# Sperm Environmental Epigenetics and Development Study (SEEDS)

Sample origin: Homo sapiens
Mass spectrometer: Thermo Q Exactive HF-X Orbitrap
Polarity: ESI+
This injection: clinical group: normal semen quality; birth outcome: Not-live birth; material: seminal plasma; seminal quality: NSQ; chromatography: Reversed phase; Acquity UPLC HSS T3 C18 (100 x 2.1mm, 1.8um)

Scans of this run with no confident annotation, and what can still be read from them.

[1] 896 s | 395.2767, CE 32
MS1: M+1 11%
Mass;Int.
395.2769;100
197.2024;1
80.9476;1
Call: Tentative composition C21H40NaO5+. This ion alone may not settle the call.

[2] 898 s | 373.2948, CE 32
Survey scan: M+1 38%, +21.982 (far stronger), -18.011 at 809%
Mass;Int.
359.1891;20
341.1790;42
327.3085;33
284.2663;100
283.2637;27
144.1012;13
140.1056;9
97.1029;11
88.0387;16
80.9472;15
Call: Tentative composition C21H41O5+. A better scan would help confirm this. Much of the strong signal is not assigned to this ion.

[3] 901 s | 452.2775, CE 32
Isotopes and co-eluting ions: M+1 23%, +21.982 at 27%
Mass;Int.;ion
311.2574;100;C19H35O3+ (C2H8NO4P lost)
275.9346;8;
212.2913;8;
159.7232;8;
156.4188;8;
143.5486;9;
97.5171;8;
80.9471;9;
Call: Tentative composition C21H43NO7P+. Confidence 0.89.

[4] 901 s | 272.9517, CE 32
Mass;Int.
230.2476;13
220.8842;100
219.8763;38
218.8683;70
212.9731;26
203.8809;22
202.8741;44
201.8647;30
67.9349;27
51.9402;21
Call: Likely inorganic or metal-containing ion. Confidence 0.80. The spectrum may be mixed.

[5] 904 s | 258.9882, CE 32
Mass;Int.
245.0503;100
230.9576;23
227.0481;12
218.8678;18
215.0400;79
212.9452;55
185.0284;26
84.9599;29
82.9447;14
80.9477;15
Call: Likely inorganic or metal-containing ion. Confidence 0.80. The spectrum may be mixed.

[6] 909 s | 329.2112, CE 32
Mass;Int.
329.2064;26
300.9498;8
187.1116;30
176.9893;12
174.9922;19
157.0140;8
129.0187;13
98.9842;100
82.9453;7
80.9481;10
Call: Tentative composition C21H29O3+. A better scan would help confirm this. Much of the strong signal is not assigned to this ion. The spectrum may be mixed.

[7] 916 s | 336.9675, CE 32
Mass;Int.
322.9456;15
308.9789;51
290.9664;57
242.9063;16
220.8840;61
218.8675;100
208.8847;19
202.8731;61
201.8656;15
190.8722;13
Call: Likely inorganic or metal-containing ion. Confidence 0.80. The spectrum may be mixed.

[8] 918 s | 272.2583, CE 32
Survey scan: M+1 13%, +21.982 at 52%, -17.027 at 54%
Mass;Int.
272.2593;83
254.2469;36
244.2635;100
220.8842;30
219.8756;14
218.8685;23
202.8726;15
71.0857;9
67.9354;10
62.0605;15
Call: Composition C16H34NO2+; not identified further.

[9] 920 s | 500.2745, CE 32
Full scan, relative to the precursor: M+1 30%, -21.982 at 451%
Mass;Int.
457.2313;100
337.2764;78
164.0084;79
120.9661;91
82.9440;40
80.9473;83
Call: Composition C23H44NNaO7P+; not identified further. A better scan would help confirm this.

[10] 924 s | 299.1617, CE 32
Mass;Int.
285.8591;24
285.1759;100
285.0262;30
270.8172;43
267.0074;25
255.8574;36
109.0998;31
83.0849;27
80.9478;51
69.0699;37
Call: Tentative composition C17H24NaO3+. This ion alone may not settle the call. The spectrum may be mixed.

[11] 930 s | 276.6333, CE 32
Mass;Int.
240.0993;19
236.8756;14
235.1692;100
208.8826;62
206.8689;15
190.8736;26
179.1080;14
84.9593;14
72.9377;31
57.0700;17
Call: Likely inorganic or metal-containing ion. Confidence 0.65. The spectrum may be mixed.

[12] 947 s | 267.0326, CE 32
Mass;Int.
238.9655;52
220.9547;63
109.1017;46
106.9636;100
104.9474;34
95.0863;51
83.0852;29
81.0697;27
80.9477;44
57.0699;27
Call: Small ions: 81.0697 C6H9+, 57.0699 C4H9+. No confident formula. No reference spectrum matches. The spectrum may be mixed.

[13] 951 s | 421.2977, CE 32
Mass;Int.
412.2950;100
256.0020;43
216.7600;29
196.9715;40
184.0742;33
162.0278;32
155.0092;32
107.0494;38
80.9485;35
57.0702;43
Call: Small ions: 107.0494 C7H7O+, 57.0702 C4H9+. No confident formula. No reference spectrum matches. The spectrum may be mixed.

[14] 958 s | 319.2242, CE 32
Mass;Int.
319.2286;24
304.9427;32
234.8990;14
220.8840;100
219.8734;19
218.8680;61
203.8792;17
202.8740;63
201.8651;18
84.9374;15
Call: Tentative composition C18H32NaO3+. This ion alone may not settle the call. Much of the strong signal is not assigned to this ion. The spectrum may be mixed.

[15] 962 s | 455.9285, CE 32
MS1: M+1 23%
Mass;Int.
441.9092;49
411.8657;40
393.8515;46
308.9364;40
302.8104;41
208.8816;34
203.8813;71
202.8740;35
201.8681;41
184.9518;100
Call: Likely inorganic or metal-containing ion. Confidence 0.80.

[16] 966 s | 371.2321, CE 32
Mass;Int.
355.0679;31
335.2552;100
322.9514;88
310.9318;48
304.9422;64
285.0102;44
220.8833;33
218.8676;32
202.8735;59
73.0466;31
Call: Neutral losses: HCl to 335.2552. No confident formula. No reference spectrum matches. The spectrum may be mixed.

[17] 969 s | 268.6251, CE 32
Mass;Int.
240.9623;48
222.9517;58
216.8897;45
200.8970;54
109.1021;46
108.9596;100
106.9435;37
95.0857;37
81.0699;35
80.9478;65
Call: No confident formula. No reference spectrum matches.

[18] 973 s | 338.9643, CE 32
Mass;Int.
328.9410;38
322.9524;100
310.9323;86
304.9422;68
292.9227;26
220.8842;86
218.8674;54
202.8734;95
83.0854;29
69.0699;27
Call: Neutral losses: C2H4 to 310.9323. Small ions: 83.0854 C6H11+, 69.0699 C5H9+. No confident formula. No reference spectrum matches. The spectrum may be mixed.

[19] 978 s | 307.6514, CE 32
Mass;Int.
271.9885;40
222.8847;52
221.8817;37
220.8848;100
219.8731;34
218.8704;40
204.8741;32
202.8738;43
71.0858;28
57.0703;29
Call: Likely inorganic or metal-containing ion. Confidence 0.65. The spectrum may be mixed.

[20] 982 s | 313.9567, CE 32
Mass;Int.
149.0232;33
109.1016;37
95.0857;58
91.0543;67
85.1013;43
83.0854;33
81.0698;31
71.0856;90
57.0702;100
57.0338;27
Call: Small ions: 109.1016 C8H13+, 95.0857 C7H11+, 91.0543 C7H7+, 85.1013 C6H13+, 83.0854 C6H11+, 81.0698 C6H9+, 71.0856 C5H11+, 57.0702 C4H9+, 57.0338 C3H5O+. Possible markers: 91.0543 (benzyl or tropylium). No confident formula. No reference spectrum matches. The spectrum may be mixed.

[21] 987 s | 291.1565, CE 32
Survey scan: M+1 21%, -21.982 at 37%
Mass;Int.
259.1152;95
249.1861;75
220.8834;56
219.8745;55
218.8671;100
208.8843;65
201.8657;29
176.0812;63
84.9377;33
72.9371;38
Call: Likely inorganic or metal-containing ion. Confidence 0.80.

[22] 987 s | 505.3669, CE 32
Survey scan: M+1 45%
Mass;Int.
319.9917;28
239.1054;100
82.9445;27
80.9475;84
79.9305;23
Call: Composition C26H53N2O5S+; not identified further. A better scan would help confirm this.

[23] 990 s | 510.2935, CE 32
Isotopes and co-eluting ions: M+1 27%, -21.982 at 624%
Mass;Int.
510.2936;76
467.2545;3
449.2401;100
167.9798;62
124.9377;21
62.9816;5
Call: Tentative formulas, best first: C27H41N3NaO5+ (score 0.52, explains 62%). If right, neutral C27H41N3O5, [M+Na]+. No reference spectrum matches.

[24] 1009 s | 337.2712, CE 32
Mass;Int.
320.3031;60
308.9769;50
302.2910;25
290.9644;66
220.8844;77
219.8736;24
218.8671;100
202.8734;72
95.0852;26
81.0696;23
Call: Small ions: 95.0852 C7H11+, 81.0696 C6H9+. No confident formula. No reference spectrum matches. The spectrum may be mixed.

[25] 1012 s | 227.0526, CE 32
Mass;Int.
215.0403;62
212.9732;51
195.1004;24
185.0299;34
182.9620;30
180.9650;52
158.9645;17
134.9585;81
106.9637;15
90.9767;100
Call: No confident formula. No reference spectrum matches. The spectrum may be mixed.

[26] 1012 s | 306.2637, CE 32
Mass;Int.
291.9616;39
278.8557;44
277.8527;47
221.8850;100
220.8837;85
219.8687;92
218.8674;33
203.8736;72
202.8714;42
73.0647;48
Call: Tentative composition C16H36NO4+. This ion alone may not settle the call. Much of the strong signal is not assigned to this ion. The spectrum may be mixed.

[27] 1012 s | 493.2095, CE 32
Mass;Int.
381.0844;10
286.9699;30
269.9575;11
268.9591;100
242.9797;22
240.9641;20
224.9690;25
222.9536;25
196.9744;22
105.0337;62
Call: No confident formula. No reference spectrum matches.

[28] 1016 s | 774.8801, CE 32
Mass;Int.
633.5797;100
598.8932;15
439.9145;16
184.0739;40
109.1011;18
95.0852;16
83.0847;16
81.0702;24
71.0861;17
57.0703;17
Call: Small ions: 109.1011 C8H13+, 95.0852 C7H11+, 81.0702 C6H9+, 71.0861 C5H11+, 57.0703 C4H9+. No confident formula. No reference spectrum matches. The spectrum may be mixed.

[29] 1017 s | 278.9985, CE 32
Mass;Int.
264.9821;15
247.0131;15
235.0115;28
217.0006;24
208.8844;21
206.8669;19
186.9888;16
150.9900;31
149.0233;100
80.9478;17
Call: Likely inorganic or metal-containing ion. Confidence 0.80. The spectrum may be mixed.

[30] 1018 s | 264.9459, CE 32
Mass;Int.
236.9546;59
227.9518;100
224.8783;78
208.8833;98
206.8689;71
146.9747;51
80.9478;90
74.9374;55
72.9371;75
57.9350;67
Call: Likely inorganic or metal-containing ion. Confidence 0.80. The spectrum may be mixed.

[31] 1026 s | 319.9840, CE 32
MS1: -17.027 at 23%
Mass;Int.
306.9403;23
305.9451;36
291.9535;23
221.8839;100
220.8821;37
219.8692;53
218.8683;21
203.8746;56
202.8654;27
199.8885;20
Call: Likely inorganic or metal-containing ion. Confidence 0.80.

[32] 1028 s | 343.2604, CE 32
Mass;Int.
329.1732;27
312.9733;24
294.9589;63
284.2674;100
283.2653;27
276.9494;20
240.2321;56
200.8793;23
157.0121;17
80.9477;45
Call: Tentative composition C21H36NaO2+. This ion alone may not settle the call. The spectrum may be mixed.

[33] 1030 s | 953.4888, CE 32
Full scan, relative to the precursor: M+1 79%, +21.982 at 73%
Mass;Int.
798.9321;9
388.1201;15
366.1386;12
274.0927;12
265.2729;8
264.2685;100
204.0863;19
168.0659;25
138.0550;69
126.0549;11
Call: Small ions: 168.0659 C8H10NO3+, 138.0550 C7H8NO2+, 126.0549 C6H8NO2+. No confident formula. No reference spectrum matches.

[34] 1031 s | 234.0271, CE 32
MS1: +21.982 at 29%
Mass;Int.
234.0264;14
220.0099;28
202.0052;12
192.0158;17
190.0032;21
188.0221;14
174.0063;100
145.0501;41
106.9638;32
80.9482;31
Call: Neutral losses: C2H2O to 192.0158, CH2O2 to 188.0221, C2H4O2 to 174.0063. Tentative formulas, best first: C7H9ClN3O4+ (score 0.09, explains 52%). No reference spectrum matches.
